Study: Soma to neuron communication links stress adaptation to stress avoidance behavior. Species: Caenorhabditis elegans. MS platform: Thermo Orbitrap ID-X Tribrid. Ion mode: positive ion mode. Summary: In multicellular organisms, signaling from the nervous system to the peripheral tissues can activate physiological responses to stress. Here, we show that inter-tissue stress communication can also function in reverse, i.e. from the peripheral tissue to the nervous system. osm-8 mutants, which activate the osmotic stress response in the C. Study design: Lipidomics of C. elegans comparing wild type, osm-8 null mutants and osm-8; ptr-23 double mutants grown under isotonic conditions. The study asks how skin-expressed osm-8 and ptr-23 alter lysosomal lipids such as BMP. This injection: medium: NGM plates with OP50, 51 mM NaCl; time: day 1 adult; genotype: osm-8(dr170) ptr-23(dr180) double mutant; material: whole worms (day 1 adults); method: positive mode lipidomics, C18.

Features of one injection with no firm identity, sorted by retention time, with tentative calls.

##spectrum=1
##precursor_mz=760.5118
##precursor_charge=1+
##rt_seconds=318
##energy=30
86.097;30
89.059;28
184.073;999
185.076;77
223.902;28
Tentatively the lipid PS 34:2 (C40H74NO10P, [M+H]+). (p = 0.65).
Peak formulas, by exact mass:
184.073 C5H15NO4P+

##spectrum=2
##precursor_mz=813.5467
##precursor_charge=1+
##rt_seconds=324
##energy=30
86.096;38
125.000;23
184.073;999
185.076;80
Ion formula C44H79NO10P+; adduct and structure open. Likely class: Glycerophospholipids. The selected precursor is its M+1 isotope peak. (p = 0.95)

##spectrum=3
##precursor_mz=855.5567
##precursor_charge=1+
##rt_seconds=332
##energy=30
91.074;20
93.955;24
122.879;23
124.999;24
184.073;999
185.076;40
[M+H]+ of C46H80NO11P; a weak lead is PC(18:4(6Z,9Z,12Z,15Z)/PGF1alpha), CCC=CCC=CCC=CCC=CCCCCC(=O)OCC(COP(=O)([O-])OCC[N+](C)(C)C)OC(=O)CCCCCCC1C(O)CC(O)C1C=CC(O)CCCCC or something close to it. The selected precursor is its M+1 isotope peak. (p = 0.50)

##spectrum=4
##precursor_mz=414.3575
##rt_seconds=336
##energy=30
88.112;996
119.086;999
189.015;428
Ion formula probably C24H48NO4+. (p = 0.86) The spectrum may be mixed.
Peak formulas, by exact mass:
88.112 C5H14N+
119.086 C9H11+

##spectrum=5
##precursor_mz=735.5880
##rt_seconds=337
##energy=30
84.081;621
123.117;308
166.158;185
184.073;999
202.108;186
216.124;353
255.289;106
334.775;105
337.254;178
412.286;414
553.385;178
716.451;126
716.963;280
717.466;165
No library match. No formula scored well. By mass alone: 84.081 C5H10N+. Commonly read as 84.081 (lysine or pipecolate immonium), though other structures fit.

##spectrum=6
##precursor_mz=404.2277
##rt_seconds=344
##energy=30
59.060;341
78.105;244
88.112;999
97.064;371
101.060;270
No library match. No formula scored well. By mass alone: 101.060 C5H9O2+, 97.064 C6H9O+, 88.112 C5H14N+, 59.060 C2H7N2+. The spectrum may be mixed.

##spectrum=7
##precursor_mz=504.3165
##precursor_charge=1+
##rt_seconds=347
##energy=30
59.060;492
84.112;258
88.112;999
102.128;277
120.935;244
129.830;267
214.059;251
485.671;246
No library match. No formula scored well. By mass alone: 102.128 C6H16N+, 88.112 C5H14N+, 59.060 C2H7N2+. The spectrum may be mixed.

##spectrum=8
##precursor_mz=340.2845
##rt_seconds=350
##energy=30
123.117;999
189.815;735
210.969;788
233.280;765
Ion formula C20H38NO3+; adduct and structure open. Some main peaks are unassigned, so the spectrum may be mixed.

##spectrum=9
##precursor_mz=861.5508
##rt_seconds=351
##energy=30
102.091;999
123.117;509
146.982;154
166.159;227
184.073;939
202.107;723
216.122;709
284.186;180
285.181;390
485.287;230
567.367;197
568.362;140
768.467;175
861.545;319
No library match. No formula scored well. By mass alone: 166.159 C11H20N+, 123.117 C9H15+, 102.091 C5H12NO+. The spectrum may be mixed.

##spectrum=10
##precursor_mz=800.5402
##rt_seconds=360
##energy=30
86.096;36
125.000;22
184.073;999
C43H79NO10P+; most likely C43H78NO10P as [M+H]+. No structure assigned. Likely class: Glycerophospholipids. (p = 0.78).
Peak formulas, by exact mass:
184.073 C5H15NO4P+

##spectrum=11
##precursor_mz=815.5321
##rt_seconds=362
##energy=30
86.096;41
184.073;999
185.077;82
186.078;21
Ion formula probably C46H76N2O8P+. Another ion of the same compound would help confirm this. (p = 0.67) The spectrum may be mixed.
Peak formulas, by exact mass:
86.096 C5H12N+
184.073 C5H15NO4P+

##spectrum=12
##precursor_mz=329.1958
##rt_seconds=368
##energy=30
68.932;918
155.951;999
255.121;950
Ion formula probably C17H29O6+. Another ion of the same compound would help confirm this. The spectrum may be mixed.

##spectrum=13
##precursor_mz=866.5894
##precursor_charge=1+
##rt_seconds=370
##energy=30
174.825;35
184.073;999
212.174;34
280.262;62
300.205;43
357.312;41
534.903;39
C48H85NO10P+; most likely C48H85NO10P as [M]+. No structure assigned. (p = 0.75).
Peak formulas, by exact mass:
184.073 C5H15NO4P+
280.262 C18H34NO+

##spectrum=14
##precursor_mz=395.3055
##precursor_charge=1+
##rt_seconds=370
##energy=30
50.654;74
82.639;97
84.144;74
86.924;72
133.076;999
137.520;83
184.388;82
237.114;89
Ion formula probably C26H39N2O+. (p = 0.85).
Peak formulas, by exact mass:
133.076 C8H9N2+

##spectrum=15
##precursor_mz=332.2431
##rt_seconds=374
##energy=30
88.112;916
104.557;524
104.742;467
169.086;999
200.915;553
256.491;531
Ion formula probably C17H34NO5+. Some main peaks are unassigned, so the spectrum may be mixed. The spectrum may be mixed.

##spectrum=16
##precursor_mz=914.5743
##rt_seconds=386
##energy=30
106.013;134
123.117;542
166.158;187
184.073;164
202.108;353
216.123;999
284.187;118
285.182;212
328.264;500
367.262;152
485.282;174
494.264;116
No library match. No formula scored well. By mass alone: 166.158 C11H20N+, 123.117 C9H15+. The spectrum may be mixed.

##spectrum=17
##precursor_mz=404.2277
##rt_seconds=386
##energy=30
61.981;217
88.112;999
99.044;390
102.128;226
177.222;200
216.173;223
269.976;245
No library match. No formula scored well. By mass alone: 102.128 C6H16N+, 99.044 C5H7O2+, 88.112 C5H14N+. The spectrum may be mixed.

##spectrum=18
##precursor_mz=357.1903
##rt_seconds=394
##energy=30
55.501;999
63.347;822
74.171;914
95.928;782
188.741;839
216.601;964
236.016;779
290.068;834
Ion formula probably C18H29O7+. Another ion of the same compound would help confirm this. Some main peaks are unassigned, so the spectrum may be mixed.

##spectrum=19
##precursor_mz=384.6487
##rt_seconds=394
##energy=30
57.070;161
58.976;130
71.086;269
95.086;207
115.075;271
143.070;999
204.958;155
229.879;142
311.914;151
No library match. No formula scored well. By mass alone: 143.070 C7H11O3+, 115.075 C6H11O2+, 95.086 C7H11+, 71.086 C5H11+, 57.070 C4H9+.

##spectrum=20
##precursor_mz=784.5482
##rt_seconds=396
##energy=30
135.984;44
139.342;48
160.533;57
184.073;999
Ion formula probably C43H79NO9P+.
Peak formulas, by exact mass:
184.073 C5H15NO4P+

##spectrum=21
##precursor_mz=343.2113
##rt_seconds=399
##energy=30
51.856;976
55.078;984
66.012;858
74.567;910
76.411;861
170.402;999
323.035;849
Ion formula probably C18H31O6+. Another ion of the same compound would help confirm this. Some main peaks are unassigned, so the spectrum may be mixed.

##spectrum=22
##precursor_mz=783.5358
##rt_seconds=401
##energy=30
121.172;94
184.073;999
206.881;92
Ion formula probably C43H77NO9P+.

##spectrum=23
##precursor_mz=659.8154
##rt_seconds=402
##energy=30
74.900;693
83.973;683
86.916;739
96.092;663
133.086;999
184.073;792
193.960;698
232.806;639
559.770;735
Likely inorganic or metal-containing ion. (p = 0.65)

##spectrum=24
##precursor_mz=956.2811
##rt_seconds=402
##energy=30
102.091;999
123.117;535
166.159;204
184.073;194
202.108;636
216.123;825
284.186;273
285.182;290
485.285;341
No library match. No formula scored well. By mass alone: 166.159 C11H20N+, 123.117 C9H15+, 102.091 C5H12NO+.

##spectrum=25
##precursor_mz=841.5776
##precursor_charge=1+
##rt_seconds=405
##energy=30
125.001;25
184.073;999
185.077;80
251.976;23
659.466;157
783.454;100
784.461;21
Ion formula probably C46H83NO10P+. The selected precursor is its M+1 isotope peak. (p = 0.79)

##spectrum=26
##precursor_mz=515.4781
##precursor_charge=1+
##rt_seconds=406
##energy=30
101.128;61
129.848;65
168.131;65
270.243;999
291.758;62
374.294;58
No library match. Ranked ion formulas (unconfirmed): C30H63N2O4+ (45% of fragment height).

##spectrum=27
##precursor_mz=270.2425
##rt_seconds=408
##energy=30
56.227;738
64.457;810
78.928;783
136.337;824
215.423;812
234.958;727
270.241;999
Ion formula C16H32NO2+; adduct and structure open. Another ion of the same compound would help confirm this. Some main peaks are unassigned, so the spectrum may be mixed.

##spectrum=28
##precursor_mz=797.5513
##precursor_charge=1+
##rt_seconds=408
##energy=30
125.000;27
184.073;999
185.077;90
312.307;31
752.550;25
Likely the lipid PC 36:5;O (C44H78NO9P, [M+H]+). The selected precursor is its M+1 isotope peak. (p = 0.87)

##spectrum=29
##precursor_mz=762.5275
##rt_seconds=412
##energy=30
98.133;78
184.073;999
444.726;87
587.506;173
Tentatively the lipid PS 34:1 (C40H76NO10P, [M+H]+). (p = 0.62) The spectrum may be mixed.
Peak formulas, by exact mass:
184.073 C5H15NO4P+
